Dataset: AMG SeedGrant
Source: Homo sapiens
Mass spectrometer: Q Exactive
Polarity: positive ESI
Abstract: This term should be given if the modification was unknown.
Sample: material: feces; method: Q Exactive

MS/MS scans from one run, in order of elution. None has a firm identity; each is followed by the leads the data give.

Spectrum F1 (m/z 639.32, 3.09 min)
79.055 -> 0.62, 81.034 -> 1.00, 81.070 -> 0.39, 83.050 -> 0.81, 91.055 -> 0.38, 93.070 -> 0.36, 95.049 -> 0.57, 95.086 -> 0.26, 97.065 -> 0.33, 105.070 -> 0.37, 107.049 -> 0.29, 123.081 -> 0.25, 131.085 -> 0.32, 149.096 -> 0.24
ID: Fragments with one fitting formula: 131.085 C10H11+, 105.070 C8H9+, 95.086 C7H11+, 93.070 C7H9+, 91.055 C7H7+, 81.070 C6H9+, 79.055 C6H7+. Commonly read as 91.055 (benzyl or tropylium), though other structures fit. No confident formula. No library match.

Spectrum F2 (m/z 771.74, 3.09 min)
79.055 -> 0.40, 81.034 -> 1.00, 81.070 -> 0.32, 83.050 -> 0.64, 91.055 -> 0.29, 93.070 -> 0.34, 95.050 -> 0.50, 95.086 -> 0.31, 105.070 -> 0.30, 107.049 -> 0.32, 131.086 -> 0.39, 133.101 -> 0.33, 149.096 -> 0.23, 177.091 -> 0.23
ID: Fragments with one fitting formula: 133.101 C10H13+, 131.086 C10H11+, 105.070 C8H9+, 95.086 C7H11+, 93.070 C7H9+, 91.055 C7H7+, 83.050 C5H7O+, 81.070 C6H9+, 79.055 C6H7+. Commonly read as 91.055 (benzyl or tropylium), though other structures fit. No confident formula. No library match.

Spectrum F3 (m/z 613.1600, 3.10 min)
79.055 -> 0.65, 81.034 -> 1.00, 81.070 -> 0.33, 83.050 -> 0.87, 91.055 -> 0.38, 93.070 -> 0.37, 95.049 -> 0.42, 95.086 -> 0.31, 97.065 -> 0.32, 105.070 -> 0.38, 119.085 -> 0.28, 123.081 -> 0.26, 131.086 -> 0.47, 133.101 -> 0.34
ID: Fragments with one fitting formula: 133.101 C10H13+, 131.086 C10H11+, 119.085 C9H11+, 105.070 C8H9+, 95.086 C7H11+, 93.070 C7H9+, 91.055 C7H7+, 81.070 C6H9+, 79.055 C6H7+. Commonly read as 91.055 (benzyl or tropylium), though other structures fit. No confident formula. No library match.

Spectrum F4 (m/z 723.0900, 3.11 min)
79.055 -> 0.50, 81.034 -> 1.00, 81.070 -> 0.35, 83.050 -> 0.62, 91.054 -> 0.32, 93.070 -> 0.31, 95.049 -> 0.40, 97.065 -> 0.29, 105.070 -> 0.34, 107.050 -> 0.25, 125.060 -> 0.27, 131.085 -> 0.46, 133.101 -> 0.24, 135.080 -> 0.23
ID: Fragments with one fitting formula: 133.101 C10H13+, 131.085 C10H11+, 105.070 C8H9+, 93.070 C7H9+, 91.054 C7H7+, 81.070 C6H9+, 79.055 C6H7+. Commonly read as 91.054 (benzyl or tropylium), though other structures fit. No confident formula. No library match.

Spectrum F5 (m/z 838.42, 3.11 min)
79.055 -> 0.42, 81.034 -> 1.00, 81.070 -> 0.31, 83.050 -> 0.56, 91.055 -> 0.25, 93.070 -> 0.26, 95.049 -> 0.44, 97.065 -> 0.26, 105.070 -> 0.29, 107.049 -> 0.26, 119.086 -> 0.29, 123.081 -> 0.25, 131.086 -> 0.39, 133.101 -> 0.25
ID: Fragments with one fitting formula: 133.101 C10H13+, 131.086 C10H11+, 119.086 C9H11+, 105.070 C8H9+, 93.070 C7H9+, 91.055 C7H7+, 81.070 C6H9+, 79.055 C6H7+. Commonly read as 91.055 (benzyl or tropylium), though other structures fit. No confident formula. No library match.

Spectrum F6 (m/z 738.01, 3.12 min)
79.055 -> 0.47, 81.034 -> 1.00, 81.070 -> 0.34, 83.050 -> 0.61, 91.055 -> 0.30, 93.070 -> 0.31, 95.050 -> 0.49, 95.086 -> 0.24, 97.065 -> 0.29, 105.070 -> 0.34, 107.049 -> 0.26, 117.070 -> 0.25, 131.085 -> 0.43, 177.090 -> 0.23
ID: Fragments with one fitting formula: 131.085 C10H11+, 117.070 C9H9+, 105.070 C8H9+, 95.086 C7H11+, 93.070 C7H9+, 91.055 C7H7+, 81.070 C6H9+, 79.055 C6H7+. Commonly read as 91.055 (benzyl or tropylium), though other structures fit. No confident formula. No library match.

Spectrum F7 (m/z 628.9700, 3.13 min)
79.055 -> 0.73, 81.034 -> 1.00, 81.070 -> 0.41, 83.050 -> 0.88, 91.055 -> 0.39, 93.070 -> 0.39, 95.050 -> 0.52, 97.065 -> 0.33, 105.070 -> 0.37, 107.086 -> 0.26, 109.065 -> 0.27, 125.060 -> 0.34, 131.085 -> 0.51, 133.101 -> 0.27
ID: Fragments with one fitting formula: 133.101 C10H13+, 131.085 C10H11+, 107.086 C8H11+, 105.070 C8H9+, 93.070 C7H9+, 91.055 C7H7+, 81.070 C6H9+, 79.055 C6H7+. Commonly read as 91.055 (benzyl or tropylium), though other structures fit. No confident formula. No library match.

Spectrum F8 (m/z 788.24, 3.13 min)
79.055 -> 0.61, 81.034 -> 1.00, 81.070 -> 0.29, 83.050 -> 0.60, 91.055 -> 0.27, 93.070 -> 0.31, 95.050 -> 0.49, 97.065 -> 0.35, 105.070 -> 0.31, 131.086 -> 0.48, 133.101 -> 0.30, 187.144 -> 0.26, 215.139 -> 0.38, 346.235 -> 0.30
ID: Fragments with one fitting formula: 133.101 C10H13+, 131.086 C10H11+, 105.070 C8H9+, 93.070 C7H9+, 91.055 C7H7+, 81.070 C6H9+, 79.055 C6H7+. Commonly read as 91.055 (benzyl or tropylium), though other structures fit. No confident formula. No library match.

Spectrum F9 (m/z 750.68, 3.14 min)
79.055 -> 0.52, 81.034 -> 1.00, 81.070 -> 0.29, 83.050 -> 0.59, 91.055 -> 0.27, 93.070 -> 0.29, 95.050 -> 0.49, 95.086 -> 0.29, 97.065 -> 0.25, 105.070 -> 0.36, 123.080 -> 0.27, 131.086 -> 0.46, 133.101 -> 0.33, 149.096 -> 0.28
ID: Fragments with one fitting formula: 133.101 C10H13+, 131.086 C10H11+, 105.070 C8H9+, 95.086 C7H11+, 93.070 C7H9+, 91.055 C7H7+, 81.070 C6H9+, 81.034 C5H5O+, 79.055 C6H7+. Commonly read as 91.055 (benzyl or tropylium), though other structures fit. No confident formula. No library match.

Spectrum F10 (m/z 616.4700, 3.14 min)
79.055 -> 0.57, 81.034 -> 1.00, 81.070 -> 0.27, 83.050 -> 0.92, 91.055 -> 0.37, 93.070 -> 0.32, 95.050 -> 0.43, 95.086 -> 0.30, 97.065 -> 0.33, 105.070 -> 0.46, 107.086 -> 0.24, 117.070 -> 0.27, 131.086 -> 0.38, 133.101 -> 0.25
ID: Fragments with one fitting formula: 133.101 C10H13+, 131.086 C10H11+, 117.070 C9H9+, 107.086 C8H11+, 105.070 C8H9+, 95.086 C7H11+, 93.070 C7H9+, 91.055 C7H7+, 81.070 C6H9+, 79.055 C6H7+. Commonly read as 91.055 (benzyl or tropylium), though other structures fit. No confident formula. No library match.

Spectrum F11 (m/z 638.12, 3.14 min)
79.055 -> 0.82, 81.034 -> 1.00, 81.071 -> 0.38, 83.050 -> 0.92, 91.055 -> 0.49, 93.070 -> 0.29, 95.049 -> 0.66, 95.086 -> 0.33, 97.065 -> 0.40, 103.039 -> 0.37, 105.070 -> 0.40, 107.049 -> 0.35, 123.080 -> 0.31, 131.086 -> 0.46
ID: Fragments with one fitting formula: 131.086 C10H11+, 105.070 C8H9+, 103.039 C4H7O3+, 95.086 C7H11+, 93.070 C7H9+, 91.055 C7H7+, 81.071 C6H9+, 79.055 C6H7+. Commonly read as 91.055 (benzyl or tropylium), though other structures fit. No confident formula. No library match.

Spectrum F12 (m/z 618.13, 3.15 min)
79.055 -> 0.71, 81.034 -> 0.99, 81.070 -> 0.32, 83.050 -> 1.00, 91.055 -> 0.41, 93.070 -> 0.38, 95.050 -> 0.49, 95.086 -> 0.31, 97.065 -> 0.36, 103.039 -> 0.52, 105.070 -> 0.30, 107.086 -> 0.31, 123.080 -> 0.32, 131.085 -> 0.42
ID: Fragments with one fitting formula: 131.085 C10H11+, 107.086 C8H11+, 105.070 C8H9+, 103.039 C4H7O3+, 95.086 C7H11+, 93.070 C7H9+, 91.055 C7H7+, 81.070 C6H9+, 79.055 C6H7+. Commonly read as 91.055 (benzyl or tropylium), though other structures fit. No confident formula. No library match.

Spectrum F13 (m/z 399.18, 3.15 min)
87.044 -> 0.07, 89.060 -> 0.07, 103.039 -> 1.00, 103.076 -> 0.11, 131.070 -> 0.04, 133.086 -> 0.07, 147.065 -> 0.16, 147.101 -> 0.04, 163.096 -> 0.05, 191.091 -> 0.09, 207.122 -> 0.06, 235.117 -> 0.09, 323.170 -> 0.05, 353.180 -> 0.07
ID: Fragments with one fitting formula: 103.039 C4H7O3+, 89.060 C4H9O2+, 87.044 C4H7O2+. No confident formula. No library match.

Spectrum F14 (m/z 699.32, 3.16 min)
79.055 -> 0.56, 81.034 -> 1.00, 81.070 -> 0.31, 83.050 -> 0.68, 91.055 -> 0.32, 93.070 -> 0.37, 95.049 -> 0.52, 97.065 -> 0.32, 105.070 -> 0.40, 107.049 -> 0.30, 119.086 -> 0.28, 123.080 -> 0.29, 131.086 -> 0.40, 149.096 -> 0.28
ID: Fragments with one fitting formula: 131.086 C10H11+, 119.086 C9H11+, 105.070 C8H9+, 93.070 C7H9+, 91.055 C7H7+, 81.070 C6H9+, 79.055 C6H7+. Commonly read as 91.055 (benzyl or tropylium), though other structures fit. No confident formula. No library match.

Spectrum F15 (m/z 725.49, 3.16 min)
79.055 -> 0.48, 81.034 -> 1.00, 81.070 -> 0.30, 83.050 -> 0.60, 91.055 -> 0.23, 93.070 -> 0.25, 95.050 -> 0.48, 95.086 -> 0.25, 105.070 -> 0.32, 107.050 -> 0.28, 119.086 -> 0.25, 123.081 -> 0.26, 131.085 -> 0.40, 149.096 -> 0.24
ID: Fragments with one fitting formula: 131.085 C10H11+, 119.086 C9H11+, 105.070 C8H9+, 95.086 C7H11+, 93.070 C7H9+, 91.055 C7H7+, 81.070 C6H9+, 79.055 C6H7+. Commonly read as 91.055 (benzyl or tropylium), though other structures fit. No confident formula. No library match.
